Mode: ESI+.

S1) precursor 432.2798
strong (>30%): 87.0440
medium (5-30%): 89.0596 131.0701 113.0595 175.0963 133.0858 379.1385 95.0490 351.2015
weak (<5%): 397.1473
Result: Small ions: 131.0701 C6H11O3+, 113.0595 C6H9O2+, 95.0490 C6H7O+, 89.0596 C4H9O2+, 87.0440 C4H7O2+. Commonly read as 89.0596 (polyethylene glycol unit), though other structures fit. Formula: undetermined. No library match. Retention 270 s.

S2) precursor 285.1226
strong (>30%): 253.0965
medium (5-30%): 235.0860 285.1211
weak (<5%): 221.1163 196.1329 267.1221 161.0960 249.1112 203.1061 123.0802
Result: Formula: undetermined. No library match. Retention 271 s.

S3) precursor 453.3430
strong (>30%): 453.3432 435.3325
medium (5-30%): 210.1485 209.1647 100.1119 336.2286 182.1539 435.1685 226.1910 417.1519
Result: Small ions: 100.1119 C6H14N+. Formula: undetermined. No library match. Retention 277 s.

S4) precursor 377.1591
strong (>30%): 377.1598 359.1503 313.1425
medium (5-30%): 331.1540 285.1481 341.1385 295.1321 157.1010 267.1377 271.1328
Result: Small ions: 157.1010 C12H13+. Formula: undetermined. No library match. Retention 302 s.

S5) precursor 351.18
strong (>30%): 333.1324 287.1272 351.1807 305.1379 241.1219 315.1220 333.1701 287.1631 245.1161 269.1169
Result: Formula: undetermined. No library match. Retention 307 s.

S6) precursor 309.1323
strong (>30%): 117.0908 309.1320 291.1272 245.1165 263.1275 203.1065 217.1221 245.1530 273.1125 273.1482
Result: Small ions: 117.0908 C6H13O2+. Formula: undetermined. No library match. Retention 324 s.

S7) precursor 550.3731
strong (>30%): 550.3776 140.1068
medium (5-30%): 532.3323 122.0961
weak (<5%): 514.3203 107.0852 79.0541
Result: Small ions: 140.1068 C8H14NO+, 122.0961 C8H12N+. Formula: undetermined. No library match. Retention 330 s.

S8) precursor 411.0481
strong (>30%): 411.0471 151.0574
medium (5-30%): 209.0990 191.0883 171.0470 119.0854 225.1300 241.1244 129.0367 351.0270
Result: Small ions: 119.0854 C9H11+. Formula: undetermined. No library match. Retention 333 s.

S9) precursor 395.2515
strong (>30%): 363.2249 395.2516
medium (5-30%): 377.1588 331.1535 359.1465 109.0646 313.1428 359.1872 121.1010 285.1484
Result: Small ions: 121.1010 C9H13+, 109.0646 C7H9O+. Formula: undetermined. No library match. Retention 376 s.

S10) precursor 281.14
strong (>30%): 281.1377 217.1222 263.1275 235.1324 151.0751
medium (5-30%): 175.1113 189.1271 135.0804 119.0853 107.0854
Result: Small ions: 135.0804 C9H11O+, 119.0853 C9H11+, 107.0854 C8H11+. Formula: undetermined. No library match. Retention 378 s.

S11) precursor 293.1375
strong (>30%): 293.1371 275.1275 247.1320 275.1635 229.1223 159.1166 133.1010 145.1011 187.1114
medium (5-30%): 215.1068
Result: Formula: undetermined. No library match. Retention 389 s.

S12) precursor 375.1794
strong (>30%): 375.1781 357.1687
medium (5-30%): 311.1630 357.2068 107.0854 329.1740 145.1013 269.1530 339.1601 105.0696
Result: Small ions: 107.0854 C8H11+, 105.0696 C8H9+. Formula: undetermined. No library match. Retention 403 s.

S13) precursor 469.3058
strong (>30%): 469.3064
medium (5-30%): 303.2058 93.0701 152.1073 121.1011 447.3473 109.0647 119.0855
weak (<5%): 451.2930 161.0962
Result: Small ions: 152.1073 C9H14NO+, 121.1011 C9H13+, 119.0855 C9H11+, 109.0647 C7H9O+, 93.0701 C7H9+. Formula: undetermined. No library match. Retention 419 s.

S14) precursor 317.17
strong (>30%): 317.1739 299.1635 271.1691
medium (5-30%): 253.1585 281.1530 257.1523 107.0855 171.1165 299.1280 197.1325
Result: Reads as calcium adduct ion (CaC14H31NO2S+). Retention 443 s.

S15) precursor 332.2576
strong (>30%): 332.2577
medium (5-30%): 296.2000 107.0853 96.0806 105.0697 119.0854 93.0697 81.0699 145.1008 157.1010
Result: Small ions: 157.1010 C12H13+, 119.0854 C9H11+, 107.0853 C8H11+, 105.0697 C8H9+, 96.0806 C6H10N+, 93.0697 C7H9+, 81.0699 C6H9+. Formula: undetermined. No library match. Retention 455 s.

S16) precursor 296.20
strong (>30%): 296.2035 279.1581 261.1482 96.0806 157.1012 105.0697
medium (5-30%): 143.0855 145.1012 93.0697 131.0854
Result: Small ions: 157.1012 C12H13+, 143.0855 C11H11+, 131.0854 C10H11+, 105.0697 C8H9+, 96.0806 C6H10N+, 93.0697 C7H9+. Formula: undetermined. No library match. Retention 458 s.

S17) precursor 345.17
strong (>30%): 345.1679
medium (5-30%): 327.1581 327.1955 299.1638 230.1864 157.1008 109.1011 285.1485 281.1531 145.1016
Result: Small ions: 157.1008 C12H13+, 109.1011 C8H13+. Formula: undetermined. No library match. Retention 462 s.

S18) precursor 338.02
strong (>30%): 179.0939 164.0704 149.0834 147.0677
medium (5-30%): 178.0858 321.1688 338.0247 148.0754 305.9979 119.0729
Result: Formula: undetermined. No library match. Retention 468 s.

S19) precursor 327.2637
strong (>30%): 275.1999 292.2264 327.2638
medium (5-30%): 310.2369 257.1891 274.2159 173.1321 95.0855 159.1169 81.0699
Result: Small ions: 95.0855 C7H11+, 81.0699 C6H9+. Formula: undetermined. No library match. Retention 475 s.

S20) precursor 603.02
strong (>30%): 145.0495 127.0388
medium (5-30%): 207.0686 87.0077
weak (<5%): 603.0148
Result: Small ions: 145.0495 C6H9O4+, 127.0388 C6H7O3+, 87.0077 C3H3O3+. Formula: undetermined. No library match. Retention 477 s.

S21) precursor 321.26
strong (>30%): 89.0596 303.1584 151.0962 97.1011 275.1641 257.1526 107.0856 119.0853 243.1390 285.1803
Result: Small ions: 119.0853 C9H11+, 107.0856 C8H11+, 97.1011 C7H13+, 89.0596 C4H9O2+. Commonly read as 89.0596 (polyethylene glycol unit), though other structures fit. Formula: undetermined. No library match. Retention 486 s.

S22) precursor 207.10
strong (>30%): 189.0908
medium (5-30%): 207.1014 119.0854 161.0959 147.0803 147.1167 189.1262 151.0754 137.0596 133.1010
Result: Small ions: 151.0754 C9H11O2+, 147.1167 C11H15+, 119.0854 C9H11+. Formula: undetermined. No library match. Retention 502 s.

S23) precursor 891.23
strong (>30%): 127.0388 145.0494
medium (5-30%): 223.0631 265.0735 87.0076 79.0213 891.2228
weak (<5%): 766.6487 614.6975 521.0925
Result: Small ions: 145.0494 C6H9O4+, 127.0388 C6H7O3+, 87.0076 C3H3O3+. Formula: undetermined. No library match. Retention 510 s.

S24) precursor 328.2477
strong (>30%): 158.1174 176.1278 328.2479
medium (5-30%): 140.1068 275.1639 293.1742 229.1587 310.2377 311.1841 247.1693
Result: Small ions: 158.1174 C8H16NO2+, 140.1068 C8H14NO+. Formula: undetermined. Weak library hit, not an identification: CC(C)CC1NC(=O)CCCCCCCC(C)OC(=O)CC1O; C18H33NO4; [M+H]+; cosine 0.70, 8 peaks. Retention 539 s.

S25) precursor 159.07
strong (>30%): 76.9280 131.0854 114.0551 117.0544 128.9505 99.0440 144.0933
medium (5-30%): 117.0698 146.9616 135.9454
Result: Formula: undetermined. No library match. Retention 540 s.

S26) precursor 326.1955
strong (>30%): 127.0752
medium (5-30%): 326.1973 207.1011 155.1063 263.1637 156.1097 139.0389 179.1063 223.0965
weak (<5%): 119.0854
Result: Small ions: 155.1063 C9H15O2+, 139.0389 C7H7O3+, 127.0752 C7H11O2+. Formula: undetermined. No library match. Retention 550 s.

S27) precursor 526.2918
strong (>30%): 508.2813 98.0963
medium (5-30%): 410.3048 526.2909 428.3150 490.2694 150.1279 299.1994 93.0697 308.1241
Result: Small ions: 150.1279 C10H16N+, 98.0963 C6H12N+, 93.0697 C7H9+. Formula: undetermined. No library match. Retention 555 s.

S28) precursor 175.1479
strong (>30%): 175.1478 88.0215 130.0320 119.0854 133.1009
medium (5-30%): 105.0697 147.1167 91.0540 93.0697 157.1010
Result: Small ions: 147.1167 C11H15+, 119.0854 C9H11+, 105.0697 C8H9+, 93.0697 C7H9+, 91.0540 C7H7+. Commonly read as 91.0540 (benzyl or tropylium), though other structures fit. Formula: undetermined. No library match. Retention 558 s.

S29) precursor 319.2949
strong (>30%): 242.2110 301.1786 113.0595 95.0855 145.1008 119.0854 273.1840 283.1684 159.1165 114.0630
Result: Small ions: 119.0854 C9H11+, 113.0595 C6H9O2+, 95.0855 C7H11+. Formula: undetermined. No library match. Retention 559 s.

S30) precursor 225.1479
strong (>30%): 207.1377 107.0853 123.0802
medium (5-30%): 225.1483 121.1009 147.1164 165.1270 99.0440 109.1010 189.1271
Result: Small ions: 165.1270 C11H17O+, 147.1164 C11H15+, 123.0802 C8H11O+, 121.1009 C9H13+, 109.1010 C8H13+, 107.0853 C8H11+, 99.0440 C5H7O2+. Formula: undetermined. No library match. Retention 569 s.
